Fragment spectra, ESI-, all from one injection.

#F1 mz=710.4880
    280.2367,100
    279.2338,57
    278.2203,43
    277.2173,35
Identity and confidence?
The ion is C40H70O8P-. The selected precursor is its M+1 isotope peak. tR 10.5 min. CE 30.

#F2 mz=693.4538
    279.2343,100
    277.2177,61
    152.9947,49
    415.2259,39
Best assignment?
The ion is C39H66O8P-. A better scan would help confirm this. Estimated probability 0.98. tR 10.6 min. CE 30.

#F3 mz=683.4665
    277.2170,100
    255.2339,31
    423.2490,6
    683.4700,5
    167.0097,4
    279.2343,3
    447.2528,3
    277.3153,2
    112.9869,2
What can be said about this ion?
Ion C38H68O8P-, likely [M-H]- of C38H69O8P; structure open. Estimated probability 0.98. tR 10.6 min. CE 30.
Chance of each structure for C38H69O8P [M-H]-: CCC=CCC=CCC=CCCCCCCCC(=O)OC(COC(=O)CCCCCCCCCCCCCCC)COP(=O)(O)OC (0.28) | CCC=CCC=CCC=CCCCCCCCC(=O)OCC(COP(=O)(O)OC)OC(=O)CCCCCCCCCCCCCCC (in silico) (0.04) | other (0.68)

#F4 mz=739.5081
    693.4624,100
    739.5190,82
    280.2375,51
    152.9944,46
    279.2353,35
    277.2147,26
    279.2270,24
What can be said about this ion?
Losses from the precursor: C2H6O to 693.4624. Ion formula probably C41H73NO8P-. The selected precursor is its M+1 isotope peak. tR 10.9 min. CE 30.

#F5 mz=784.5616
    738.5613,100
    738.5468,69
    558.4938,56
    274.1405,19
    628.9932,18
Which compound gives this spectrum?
Ion formula probably C43H78NO11-. A better scan would help confirm this. tR 10.9 min. CE 30.

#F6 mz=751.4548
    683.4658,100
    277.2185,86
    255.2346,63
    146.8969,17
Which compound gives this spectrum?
Ion formula probably C39H69NaO10P-. Another ion of the same compound would help confirm this. tR 10.8 min. CE 30.

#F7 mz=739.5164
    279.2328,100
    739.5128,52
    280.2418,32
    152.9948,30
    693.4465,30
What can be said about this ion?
Likely the lipid PE 36:4 (C41H74NO8P, [M-H]-). The selected precursor is its M+1 isotope peak. Estimated probability 0.75. tR 10.7 min. CE 30.

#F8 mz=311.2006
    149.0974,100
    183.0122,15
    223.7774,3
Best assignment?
Ion C21H27O2-, likely [M-H]- of C21H28O2; structure open. Estimated probability 0.78. tR 10.9 min. CE 30.
Chance of each structure for C21H28O2 [M-H]-: 2-[(3,5-diethyl-2-hydroxyphenyl)methyl]-4,6-diethylphenol, CCc1cc(CC)c(O)c(Cc2cc(CC)cc(CC)c2O)c1 (0.10) | Cc1cc(Cc2cc(C)c(C(C)C)cc2O)c(O)cc1C(C)C (0.07) | 2-tert-butyl-6-[(3-tert-butyl-2-hydroxyphenyl)methyl]phenol, CC(C)(C)c1cccc(Cc2cccc(C(C)(C)C)c2O)c1O (0.06) | 4-tert-butyl-2-[(5-tert-butyl-2-hydroxyphenyl)methyl]phenol, CC(C)(C)c1ccc(O)c(Cc2cc(C(C)(C)C)ccc2O)c1 (0.06) | other (0.71)

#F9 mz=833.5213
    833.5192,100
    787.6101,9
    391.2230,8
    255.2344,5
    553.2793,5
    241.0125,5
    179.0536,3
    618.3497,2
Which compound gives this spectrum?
The ion is C43H78O13P-. tR 10.4 min. CE 30.

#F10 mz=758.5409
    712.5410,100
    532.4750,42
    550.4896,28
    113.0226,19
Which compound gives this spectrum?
The ion is C41H76NO11-. A better scan would help confirm this. tR 10.8 min. CE 30.

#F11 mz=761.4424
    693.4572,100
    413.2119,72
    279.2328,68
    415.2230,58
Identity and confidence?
Fragment formulas: 415.2230 C21H36O6P-, 413.2119 C28H29O3-, 279.2328 C18H31O2-. Ion formula probably C42H66O10P-. Estimated probability 0.52. tR 10.9 min. CE 30.

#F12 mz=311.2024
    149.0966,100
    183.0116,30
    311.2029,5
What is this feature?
Ion C21H27O2-, likely [M-H]- of C21H28O2; structure open. Estimated probability 0.78. tR 10.8 min. CE 30.
Chance of each structure for C21H28O2 [M-H]-: 2-[(3,5-diethyl-2-hydroxyphenyl)methyl]-4,6-diethylphenol, CCc1cc(CC)c(O)c(Cc2cc(CC)cc(CC)c2O)c1 (0.10) | Cc1cc(Cc2cc(C)c(C(C)C)cc2O)c(O)cc1C(C)C (0.07) | 2-tert-butyl-6-[(3-tert-butyl-2-hydroxyphenyl)methyl]phenol, CC(C)(C)c1cccc(Cc2cccc(C(C)(C)C)c2O)c1O (0.06) | 4-tert-butyl-2-[(5-tert-butyl-2-hydroxyphenyl)methyl]phenol, CC(C)(C)c1ccc(O)c(Cc2cc(C(C)(C)C)ccc2O)c1 (0.06) | other (0.71)

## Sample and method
Organism: Ipomoea batatas
Acquired on: Shimadzu LCMS-9030
Run details: extract: 80% methanol; method: reversed-phase C18, negative mode, Shimadzu LCMS-9030 qTOF; material: leaves; strain: Atacama; number: 3; chromatography: Reversed phase; Shim pack Velox C18 (100 x 2.1 mm, 2.7 um)
Data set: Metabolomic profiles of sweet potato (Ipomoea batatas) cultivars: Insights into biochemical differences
